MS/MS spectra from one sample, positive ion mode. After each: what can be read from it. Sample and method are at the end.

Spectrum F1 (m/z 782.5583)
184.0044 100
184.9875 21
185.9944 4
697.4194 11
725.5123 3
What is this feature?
Best ion formula, uncertain: C44H79NO8P+. The selected precursor is its M+2 isotope peak. tR 963 s.

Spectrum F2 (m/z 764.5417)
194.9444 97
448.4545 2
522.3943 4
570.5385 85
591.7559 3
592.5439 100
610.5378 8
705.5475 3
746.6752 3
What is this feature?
Best ion formula, uncertain: C40H79NO10P+. This scan alone may not settle the call. tR 968 s.
Peak assignments: 592.5439 C34H75NO4P+

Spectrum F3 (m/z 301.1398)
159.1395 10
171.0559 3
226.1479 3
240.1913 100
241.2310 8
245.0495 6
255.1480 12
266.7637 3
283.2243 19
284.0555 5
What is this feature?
Composition C16H22NaO4+; not identified further. Another ion of the same compound would help confirm this. tR 968 s.

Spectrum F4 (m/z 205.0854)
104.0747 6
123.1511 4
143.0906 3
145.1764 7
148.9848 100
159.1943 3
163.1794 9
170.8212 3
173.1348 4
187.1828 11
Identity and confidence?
Best ion formula, uncertain: C12H13O3+. This scan alone may not settle the call. Much of the strong signal is not assigned to this ion. tR 969 s.

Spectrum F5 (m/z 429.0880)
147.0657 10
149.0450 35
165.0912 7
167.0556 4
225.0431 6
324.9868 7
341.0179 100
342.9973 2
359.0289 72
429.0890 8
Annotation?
Reads as siloxane background ion. tR 971 s.

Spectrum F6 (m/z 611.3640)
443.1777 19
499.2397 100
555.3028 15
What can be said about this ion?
Best ion formula, uncertain: C40H52O3P+. Likely class: Benzene and substituted derivatives. tR 979 s.
Peak assignments: 443.1777 C28H28O3P+ | 499.2397 C32H36O3P+ | 555.3028 C36H44O3P+ (loss of C4H8)
Possible structures for C40H51O3P [M+H]+ (probability): CC(C)(C)c1ccc(OP(Oc2ccc(-c3ccccc3)cc2)Oc2ccc(C(C)(C)C)cc2C(C)(C)C)c(C(C)(C)C)c1 (in silico), p=0.10 | something else, p=0.90

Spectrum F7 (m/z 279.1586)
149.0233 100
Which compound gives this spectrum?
Likely formula C16H22O4 ([M+H]+, ion C16H23O4+). Likely class: Benzene and substituted derivatives. tR 982 s.
Peak assignments: 149.0233 C8H5O3+
Possible structures for C16H22O4 [M+H]+ (probability): Dibutyl phthalate, CCCCOC(=O)c1ccccc1C(=O)OCCCC, p=0.29 | Diisobutyl phthalate, CC(C)COC(=O)c1ccccc1C(=O)OCC(C)C, p=0.09 | Octyl hydrogen phthalate, CCCCCCCCOC(=O)c1ccccc1C(=O)O, p=0.06 | something else, p=0.56

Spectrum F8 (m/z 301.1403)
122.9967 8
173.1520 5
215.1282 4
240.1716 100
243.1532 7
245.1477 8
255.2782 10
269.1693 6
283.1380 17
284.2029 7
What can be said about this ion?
Best ion formula, uncertain: C16H22NaO4+. This scan alone may not settle the call. tR 990 s.

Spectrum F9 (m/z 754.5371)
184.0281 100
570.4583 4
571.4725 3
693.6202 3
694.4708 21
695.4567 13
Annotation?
Best ion formula, uncertain: C42H77NO8P+. Likely class: Glycerophospholipids. Another ion of the same compound would help confirm this. tR 995 s.
Peak assignments: 184.0281 C8H9O3P+•

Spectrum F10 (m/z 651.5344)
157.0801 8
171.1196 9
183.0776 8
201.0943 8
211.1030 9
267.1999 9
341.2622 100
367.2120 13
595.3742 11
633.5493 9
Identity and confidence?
Composition C43H71O4+; not identified further. This scan alone may not settle the call. Much of the strong signal is not assigned to this ion. tR 998 s.

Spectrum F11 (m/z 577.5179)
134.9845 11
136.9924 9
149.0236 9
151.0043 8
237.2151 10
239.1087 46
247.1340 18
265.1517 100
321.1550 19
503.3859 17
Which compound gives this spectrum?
Composition C37H69O4+; not identified further. This scan alone may not settle the call. Much of the strong signal is not assigned to this ion. tR 1001 s.

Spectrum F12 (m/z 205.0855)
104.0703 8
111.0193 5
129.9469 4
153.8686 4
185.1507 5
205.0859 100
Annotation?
Best ion formula, uncertain: C12H13O3+. tR 1011 s.

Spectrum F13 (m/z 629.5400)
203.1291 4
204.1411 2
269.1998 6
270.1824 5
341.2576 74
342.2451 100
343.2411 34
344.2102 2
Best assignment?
Best ion formula, uncertain: C41H71O4+. The selected precursor is its M+2 isotope peak. tR 1022 s.

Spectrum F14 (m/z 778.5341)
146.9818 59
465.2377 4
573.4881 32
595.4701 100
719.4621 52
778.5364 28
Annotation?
Best ion formula, uncertain: C42H78NNaO8P+. Likely class: Glycerophospholipids. tR 1022 s.
Peak assignments: 146.9818 C2H5NaO4P+ | 573.4881 C37H65O4+ | 719.4621 C39H69NaO8P+ (loss of C3H9N) | 778.5364 C42H78NNaO8P+ (precursor)

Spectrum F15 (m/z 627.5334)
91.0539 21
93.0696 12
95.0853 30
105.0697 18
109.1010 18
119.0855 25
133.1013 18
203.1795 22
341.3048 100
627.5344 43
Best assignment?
Best ion formula, uncertain: C41H71O4+. tR 1023 s.
Peak assignments: 91.0539 C7H7+ | 93.0696 C7H9+ | 95.0853 C7H11+ | 105.0697 C8H9+ | 109.1010 C8H13+ | 119.0855 C9H11+ | 133.1013 C10H13+ | 203.1795 C15H23+ | 341.3048 C21H41O3+ | 627.5344 C41H71O4+ (precursor)

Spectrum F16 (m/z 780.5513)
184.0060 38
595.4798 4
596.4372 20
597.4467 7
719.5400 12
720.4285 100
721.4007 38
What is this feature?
Best ion formula, uncertain: C44H79NO8P+. This scan alone may not settle the call. Much of the strong signal is not assigned to this ion. tR 1024 s.

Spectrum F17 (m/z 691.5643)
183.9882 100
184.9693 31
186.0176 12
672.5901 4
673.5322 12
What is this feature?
Reads as inorganic or metal-containing ion. This scan alone may not settle the call. tR 1026 s.

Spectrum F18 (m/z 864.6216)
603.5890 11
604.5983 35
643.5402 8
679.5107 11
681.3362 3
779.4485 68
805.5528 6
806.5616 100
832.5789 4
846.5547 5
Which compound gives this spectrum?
Best ion formula, uncertain: C46H90NO11S+. tR 1036 s.

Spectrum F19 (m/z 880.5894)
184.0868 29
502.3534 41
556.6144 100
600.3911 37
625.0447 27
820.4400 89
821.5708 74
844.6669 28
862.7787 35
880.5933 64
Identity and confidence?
Best ion formula, uncertain: C45H87NO13P+. This scan alone may not settle the call. tR 1037 s.

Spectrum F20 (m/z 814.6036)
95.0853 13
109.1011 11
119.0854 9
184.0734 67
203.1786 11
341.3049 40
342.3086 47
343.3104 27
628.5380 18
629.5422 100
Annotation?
Small ions: 119.0854 C9H11+, 109.1011 C8H13+, 95.0853 C7H11+. tR 1041 s.

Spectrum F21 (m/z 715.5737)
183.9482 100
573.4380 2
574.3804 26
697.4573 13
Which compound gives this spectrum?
Best ion formula, uncertain: C40H80N2O6P+. This scan alone may not settle the call. Much of the strong signal is not assigned to this ion. tR 1049 s.

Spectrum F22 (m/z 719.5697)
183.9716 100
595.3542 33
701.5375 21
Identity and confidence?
Best ion formula, uncertain: C39H80N2O7P+. This scan alone may not settle the call. Much of the strong signal is not assigned to this ion. tR 1053 s.

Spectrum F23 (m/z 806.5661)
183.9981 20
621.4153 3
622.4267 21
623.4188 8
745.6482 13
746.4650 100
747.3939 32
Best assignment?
Best ion formula, uncertain: C46H81NO8P+. This scan alone may not settle the call. Much of the strong signal is not assigned to this ion. tR 1055 s.

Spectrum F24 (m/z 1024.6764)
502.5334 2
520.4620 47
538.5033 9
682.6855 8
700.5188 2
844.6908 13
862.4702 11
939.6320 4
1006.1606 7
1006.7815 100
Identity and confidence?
Best ion formula, uncertain: C52H98NO18+. This scan alone may not settle the call. Much of the strong signal is not assigned to this ion. tR 1063 s.

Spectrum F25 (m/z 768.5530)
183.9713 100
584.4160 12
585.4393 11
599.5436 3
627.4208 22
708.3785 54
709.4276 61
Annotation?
Best ion formula, uncertain: C43H79NO8P+. Much of the strong signal is not assigned to this ion. tR 1068 s.

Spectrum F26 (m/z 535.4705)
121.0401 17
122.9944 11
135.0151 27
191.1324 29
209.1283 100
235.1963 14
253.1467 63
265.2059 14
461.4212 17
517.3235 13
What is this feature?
Composition C34H63O4+; not identified further. This scan alone may not settle the call. Much of the strong signal is not assigned to this ion. tR 1077 s.

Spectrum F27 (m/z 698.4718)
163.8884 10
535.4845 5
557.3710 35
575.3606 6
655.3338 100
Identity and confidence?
Composition C36H70NNaO8P+; not identified further. This scan alone may not settle the call. Much of the strong signal is not assigned to this ion. tR 1083 s.

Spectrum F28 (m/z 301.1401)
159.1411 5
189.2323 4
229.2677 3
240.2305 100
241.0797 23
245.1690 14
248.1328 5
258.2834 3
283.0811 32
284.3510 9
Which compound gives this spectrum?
Composition C16H22NaO4+; not identified further. Another ion of the same compound would help confirm this. Much of the strong signal is not assigned to this ion. tR 1086 s.

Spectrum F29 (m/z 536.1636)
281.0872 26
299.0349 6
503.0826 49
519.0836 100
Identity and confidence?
Reads as siloxane background ion. This scan alone may not settle the call. tR 1110 s.

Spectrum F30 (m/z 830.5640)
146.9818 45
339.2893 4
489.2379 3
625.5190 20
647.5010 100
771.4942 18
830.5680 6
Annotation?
Likely formula C46H82NO8P ([M+Na]+, ion C46H82NNaO8P+). tR 1128 s.
Peak assignments: 146.9818 C2H5NaO4P+ | 339.2893 C21H39O3+ | 771.4942 C43H73NaO8P+ (loss of C3H9N) | 830.5680 C46H82NNaO8P+ (precursor)

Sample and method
Organism: Homo sapiens
Acquired on: LTQ Velos ETD
Sample: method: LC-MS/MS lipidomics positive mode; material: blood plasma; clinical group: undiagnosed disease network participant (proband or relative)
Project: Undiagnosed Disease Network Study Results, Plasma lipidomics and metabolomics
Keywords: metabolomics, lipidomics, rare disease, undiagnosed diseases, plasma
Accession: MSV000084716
